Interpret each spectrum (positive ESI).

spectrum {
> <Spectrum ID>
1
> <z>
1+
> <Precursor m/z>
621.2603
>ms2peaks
203.0915 | 30 [C9H15O5+]
185.0812 | 19 [C9H13O4+]
173.0810 | 13 [C8H13O4+]
143.0705 | 100 [C7H11O3+]
127.0391 | 13 [C6H7O3+]
113.0597 | 12 [C6H9O2+]
97.0285 | 77 [C5H5O2+]
91.8875 | 9
85.0285 | 43 [C4H5O2+]
59.0496 | 10 [C3H7O+]
}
C24H45O18+; most likely C24H44O18 as [M+H]+. No structure assigned. It comes off at 0.4 min.

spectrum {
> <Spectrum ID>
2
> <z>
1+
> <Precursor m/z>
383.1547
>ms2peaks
204.0870 | 21
186.0766 | 22
156.0768 | 23
143.0705 | 74 [C7H11O3+]
127.0392 | 23 [C6H7O3+]
113.0598 | 21 [C6H9O2+]
111.0442 | 26 [C6H7O2+]
110.0714 | 24
97.0285 | 100 [C5H5O2+]
85.0285 | 79 [C4H5O2+]
}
C15H27O11+; most likely C15H26O11 as [M+H]+. No structure assigned. It comes off at 0.3 min.

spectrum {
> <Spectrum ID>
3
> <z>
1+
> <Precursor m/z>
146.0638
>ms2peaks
101.0420 | 75 [C5H9S+ loss of CH3NO]
98.0601 | 54 [C5H8NO+ loss of CH4S]
87.0441 | 100
87.0264 | 82 [C4H7S+ loss of C2H5NO]
84.0809 | 39 [C5H10N+ loss of CH2OS]
84.0445 | 68 [C4H6NO+ loss of C2H6S]
82.0653 | 92 [C5H8N+ loss of CH4OS]
61.0111 | 78 [C2H5S+ loss of C4H7NO]
60.0812 | 52 [C3H10N+ loss of C3H2OS]
55.0547 | 84 [C4H7+ loss of C2H5NOS]
}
C6H12NOS+; most likely C6H11NOS as [M+H]+. No structure assigned. It comes off at 0.5 min.
Structure candidates for C6H11NOS [M+H]+, most likely first: 5-methylsulfinylpentyl nitrile, C[S+]([O-])CCCCC#N: 46%; not listed: 54%

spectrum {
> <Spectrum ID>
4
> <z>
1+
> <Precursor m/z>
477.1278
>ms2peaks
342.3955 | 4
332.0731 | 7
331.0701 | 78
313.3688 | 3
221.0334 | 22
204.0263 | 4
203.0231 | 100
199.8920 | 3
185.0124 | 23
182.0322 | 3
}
Likely metal adduct ion. It comes off at 0.9 min.

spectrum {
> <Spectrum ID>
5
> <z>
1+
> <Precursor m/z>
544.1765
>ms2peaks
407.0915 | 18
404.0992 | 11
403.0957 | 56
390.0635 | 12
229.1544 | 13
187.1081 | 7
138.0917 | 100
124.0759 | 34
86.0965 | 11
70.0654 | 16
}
Low-mass fragments fit 138.0917 C8H12NO+, 124.0759 C7H10NO+, 86.0965 C5H12N+, 70.0654 C4H8N+. It comes off at 2.5 min.

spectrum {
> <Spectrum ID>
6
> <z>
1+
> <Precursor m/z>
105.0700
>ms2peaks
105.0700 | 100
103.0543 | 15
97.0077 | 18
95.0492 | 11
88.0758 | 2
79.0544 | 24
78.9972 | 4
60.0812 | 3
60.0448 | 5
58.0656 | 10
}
Composition C8H9+; not identified further. It comes off at 0.7 min.

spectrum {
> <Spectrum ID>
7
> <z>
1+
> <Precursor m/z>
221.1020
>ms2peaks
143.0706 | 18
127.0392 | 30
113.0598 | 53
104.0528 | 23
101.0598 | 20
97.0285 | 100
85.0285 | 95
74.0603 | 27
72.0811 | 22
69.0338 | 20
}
Low-mass fragments fit 143.0706 C7H11O3+, 113.0598 C6H9O2+, 101.0598 C5H9O2+, 85.0285 C4H5O2+, 74.0603 C3H8NO+, 72.0811 C4H10N+, 69.0338 C4H5O+. It comes off at 0.3 min.

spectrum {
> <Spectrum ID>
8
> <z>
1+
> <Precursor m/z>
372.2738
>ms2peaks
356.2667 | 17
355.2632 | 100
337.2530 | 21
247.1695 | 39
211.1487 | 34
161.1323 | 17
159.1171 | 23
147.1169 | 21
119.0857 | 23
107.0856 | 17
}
Ion formula probably C20H38NO5+. A better scan would help confirm this. Much of the strong signal is not assigned to this ion. It comes off at 3.9 min.

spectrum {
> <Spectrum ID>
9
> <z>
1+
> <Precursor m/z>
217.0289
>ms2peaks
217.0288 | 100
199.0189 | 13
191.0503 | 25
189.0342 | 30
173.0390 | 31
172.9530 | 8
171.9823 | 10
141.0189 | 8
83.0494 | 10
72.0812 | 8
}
Neutral losses: H2O to 199.0189, CO to 189.0342, CO2 to 173.0390. Low-mass fragments fit 83.0494 C5H7O+. It comes off at 0.9 min.

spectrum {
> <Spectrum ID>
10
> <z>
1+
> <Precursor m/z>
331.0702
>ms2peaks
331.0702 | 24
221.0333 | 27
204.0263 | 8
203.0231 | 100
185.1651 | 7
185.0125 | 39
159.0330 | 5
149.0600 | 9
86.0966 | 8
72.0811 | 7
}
Neutral losses: C6H10O4 to 185.0125. Low-mass fragments fit 86.0966 C5H12N+, 72.0811 C4H10N+. It comes off at 0.9 min.

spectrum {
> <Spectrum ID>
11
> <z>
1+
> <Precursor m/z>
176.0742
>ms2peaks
176.0744 | 33 [precursor]
141.0913 | 76
130.0688 | 99 [C6H12NS+ loss of CH2O2]
128.9509 | 46
125.0027 | 40
106.9921 | 30
97.0649 | 100 [C6H9O+ loss of CH5NOS]
90.0372 | 33 [C3H8NS+ loss of C4H6O2]
58.0656 | 38 [C3H8N+]
56.0500 | 26 [C3H6N+]
}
Ion formula probably C7H14NO2S+. It comes off at 0.8 min.
Structure candidates for C7H13NO2S [M+H]+, most likely first: 2,2-dimethyl-1,3-thiazinane-4-carboxylic acid, CC1(C)NC(C(=O)O)CCS1: 28%; 2-ethyl-1,3-thiazinane-4-carboxylic acid, CCC1NC(C(=O)O)CCS1: 7%; 2,5,5-trimethylthiazolidine-4-carboxylic acid, CC1NC(C(=O)O)C(C)(C)S1: 4%; not listed: 61%

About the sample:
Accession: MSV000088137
